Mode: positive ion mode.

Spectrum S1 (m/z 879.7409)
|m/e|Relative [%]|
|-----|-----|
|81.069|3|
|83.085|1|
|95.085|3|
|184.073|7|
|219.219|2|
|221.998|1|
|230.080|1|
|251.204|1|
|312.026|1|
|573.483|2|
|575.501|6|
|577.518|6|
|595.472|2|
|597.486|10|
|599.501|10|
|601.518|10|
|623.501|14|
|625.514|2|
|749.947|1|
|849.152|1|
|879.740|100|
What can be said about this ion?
Small ions: 95.085 C7H11+, 83.085 C6H11+, 81.069 C6H9+. RT = 2551 s

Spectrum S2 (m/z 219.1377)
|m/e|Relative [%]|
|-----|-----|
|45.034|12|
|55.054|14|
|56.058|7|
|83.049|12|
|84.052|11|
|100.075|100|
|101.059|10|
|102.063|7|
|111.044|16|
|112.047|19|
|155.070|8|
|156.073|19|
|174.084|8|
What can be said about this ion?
Small ions: 111.044 C6H7O2+, 55.054 C4H7+, 45.034 C2H5O+. RT = 2654 s

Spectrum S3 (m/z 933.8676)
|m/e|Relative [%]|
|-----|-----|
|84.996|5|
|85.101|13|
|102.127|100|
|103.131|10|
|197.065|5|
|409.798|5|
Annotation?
Tentative composition C59H114NO6+. The selected precursor is its M+1 isotope peak. (p = 0.86). RT = 2606 s

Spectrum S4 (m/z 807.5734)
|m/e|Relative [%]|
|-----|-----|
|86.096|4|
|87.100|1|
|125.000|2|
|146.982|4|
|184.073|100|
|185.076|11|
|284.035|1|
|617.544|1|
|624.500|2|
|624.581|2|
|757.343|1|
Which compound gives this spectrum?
A weak lead: PC 38:6, C46H80NO8P, [M+H]+. The selected precursor is its M+1 isotope peak. (p = 0.67). RT = 2413 s

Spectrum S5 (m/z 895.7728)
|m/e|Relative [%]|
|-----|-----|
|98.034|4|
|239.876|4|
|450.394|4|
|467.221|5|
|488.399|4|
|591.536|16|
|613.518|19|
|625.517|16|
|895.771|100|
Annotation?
Likely formula C58H102O6 ([M+H]+, ion C58H103O6+). (p = 0.72). RT = 2647 s

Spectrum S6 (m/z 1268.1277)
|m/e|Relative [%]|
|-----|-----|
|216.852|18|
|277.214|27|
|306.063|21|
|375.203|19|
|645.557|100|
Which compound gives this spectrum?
The ion is C86H148NaO4+. Another ion of the same compound would help confirm this. Much of the strong signal is not assigned to this ion. RT = 2520 s

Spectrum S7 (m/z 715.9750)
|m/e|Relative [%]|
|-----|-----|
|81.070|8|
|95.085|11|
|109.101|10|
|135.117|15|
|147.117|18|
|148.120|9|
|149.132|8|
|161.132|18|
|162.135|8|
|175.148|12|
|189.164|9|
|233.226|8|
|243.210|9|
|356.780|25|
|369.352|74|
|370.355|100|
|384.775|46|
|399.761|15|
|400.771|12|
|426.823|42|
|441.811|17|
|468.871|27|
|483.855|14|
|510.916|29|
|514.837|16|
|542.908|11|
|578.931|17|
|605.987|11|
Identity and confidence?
Small ions: 161.132 C12H17+, 147.117 C11H15+, 135.117 C10H15+. RT = 2431 s

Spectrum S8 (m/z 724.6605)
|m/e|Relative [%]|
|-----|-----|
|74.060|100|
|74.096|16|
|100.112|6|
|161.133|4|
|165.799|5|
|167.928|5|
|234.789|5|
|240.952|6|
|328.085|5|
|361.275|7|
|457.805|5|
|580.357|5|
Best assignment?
Small ions: 100.112 C6H14N+, 74.096 C4H12N+, 74.060 C3H8NO+. Formula candidates: C48H86NO3+ (52% of fragment height). RT = 2627 s

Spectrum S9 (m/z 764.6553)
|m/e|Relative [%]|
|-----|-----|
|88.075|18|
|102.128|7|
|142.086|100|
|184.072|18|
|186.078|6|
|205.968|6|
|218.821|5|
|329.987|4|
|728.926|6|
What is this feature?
Small ions: 142.086 C7H12NO2+, 102.128 C6H16N+, 88.075 C4H10NO+. RT = 2519 s

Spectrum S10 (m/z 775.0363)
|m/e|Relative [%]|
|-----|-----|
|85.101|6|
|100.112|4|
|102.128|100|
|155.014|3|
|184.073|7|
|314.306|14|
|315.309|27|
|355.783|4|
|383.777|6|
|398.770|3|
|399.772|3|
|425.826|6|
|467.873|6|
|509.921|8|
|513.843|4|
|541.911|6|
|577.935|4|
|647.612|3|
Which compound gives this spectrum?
Small ions: 102.128 C6H16N+, 85.101 C6H13+. RT = 2481 s

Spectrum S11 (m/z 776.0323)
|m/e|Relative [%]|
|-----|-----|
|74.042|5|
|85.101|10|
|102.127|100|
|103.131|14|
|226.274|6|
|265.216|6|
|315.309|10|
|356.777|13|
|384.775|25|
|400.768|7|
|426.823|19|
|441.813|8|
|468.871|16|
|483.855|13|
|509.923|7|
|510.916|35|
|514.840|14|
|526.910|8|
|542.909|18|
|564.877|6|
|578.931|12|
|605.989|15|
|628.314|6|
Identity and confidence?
Small ions: 102.127 C6H16N+, 85.101 C6H13+. RT = 2479 s

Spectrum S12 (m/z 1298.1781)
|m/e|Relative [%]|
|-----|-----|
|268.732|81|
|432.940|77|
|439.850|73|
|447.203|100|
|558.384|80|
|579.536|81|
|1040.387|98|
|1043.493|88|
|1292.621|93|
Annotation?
Tentative composition C90H153O4+. Another ion of the same compound would help confirm this. Much of the strong signal is not assigned to this ion. RT = 2534 s

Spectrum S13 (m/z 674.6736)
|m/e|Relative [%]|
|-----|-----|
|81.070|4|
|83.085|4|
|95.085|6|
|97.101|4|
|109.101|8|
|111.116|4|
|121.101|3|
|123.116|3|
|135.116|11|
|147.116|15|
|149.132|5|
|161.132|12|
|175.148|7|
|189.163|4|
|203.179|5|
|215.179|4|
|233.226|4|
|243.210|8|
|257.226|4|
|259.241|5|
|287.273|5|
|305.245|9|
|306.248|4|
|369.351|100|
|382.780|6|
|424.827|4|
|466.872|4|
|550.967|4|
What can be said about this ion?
Small ions: 161.132 C12H17+, 147.116 C11H15+, 135.116 C10H15+. RT = 2624 s

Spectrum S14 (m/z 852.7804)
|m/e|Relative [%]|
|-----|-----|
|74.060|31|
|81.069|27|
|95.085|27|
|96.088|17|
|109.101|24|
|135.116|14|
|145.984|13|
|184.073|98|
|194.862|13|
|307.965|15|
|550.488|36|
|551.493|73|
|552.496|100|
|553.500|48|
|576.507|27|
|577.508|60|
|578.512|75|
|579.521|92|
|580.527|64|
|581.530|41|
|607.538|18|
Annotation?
Small ions: 95.085 C7H11+, 81.069 C6H9+, 74.060 C3H8NO+. RT = 2520 s

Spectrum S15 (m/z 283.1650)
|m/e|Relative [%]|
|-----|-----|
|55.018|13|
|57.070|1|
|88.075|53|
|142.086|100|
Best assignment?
Fragment formulas: 142.086 C7H12NO2+, 88.075 C4H10NO+, 55.018 C3H3O+. Tentative composition C14H23N2O4+. (p = 0.74). RT = 2533 s

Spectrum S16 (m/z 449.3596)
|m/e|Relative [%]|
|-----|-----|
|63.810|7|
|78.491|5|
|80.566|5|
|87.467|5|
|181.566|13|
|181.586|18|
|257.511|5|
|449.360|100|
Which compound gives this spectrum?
The ion is C26H50NaO4+. Another ion of the same compound would help confirm this. RT = 2650 s

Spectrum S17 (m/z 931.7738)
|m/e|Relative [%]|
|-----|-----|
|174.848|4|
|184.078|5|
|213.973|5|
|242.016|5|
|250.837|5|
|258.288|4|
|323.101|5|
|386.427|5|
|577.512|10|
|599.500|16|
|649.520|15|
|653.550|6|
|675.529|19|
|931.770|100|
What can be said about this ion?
Tentative composition C61H103O6+. RT = 2568 s

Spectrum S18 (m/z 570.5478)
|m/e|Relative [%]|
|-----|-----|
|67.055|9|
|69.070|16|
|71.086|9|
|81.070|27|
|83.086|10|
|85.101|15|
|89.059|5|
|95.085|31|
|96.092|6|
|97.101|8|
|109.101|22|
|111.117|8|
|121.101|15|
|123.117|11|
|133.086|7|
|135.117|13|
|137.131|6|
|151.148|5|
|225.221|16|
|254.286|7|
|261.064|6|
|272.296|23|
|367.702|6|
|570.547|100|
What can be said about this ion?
Small ions: 109.101 C8H13+, 95.085 C7H11+, 81.070 C6H9+. RT = 2624 s

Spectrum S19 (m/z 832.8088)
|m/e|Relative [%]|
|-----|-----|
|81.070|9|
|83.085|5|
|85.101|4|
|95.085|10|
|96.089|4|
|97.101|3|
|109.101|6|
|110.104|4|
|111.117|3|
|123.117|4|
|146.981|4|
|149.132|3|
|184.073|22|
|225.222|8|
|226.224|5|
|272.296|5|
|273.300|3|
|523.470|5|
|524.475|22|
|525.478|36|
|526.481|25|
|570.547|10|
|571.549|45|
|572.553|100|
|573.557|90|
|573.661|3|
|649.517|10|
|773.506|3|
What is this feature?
Small ions: 109.101 C8H13+, 95.085 C7H11+, 81.070 C6H9+. RT = 2510 s

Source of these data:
Source: Homo sapiens
Mass spectrometer: Orbitrap Eclipse
Study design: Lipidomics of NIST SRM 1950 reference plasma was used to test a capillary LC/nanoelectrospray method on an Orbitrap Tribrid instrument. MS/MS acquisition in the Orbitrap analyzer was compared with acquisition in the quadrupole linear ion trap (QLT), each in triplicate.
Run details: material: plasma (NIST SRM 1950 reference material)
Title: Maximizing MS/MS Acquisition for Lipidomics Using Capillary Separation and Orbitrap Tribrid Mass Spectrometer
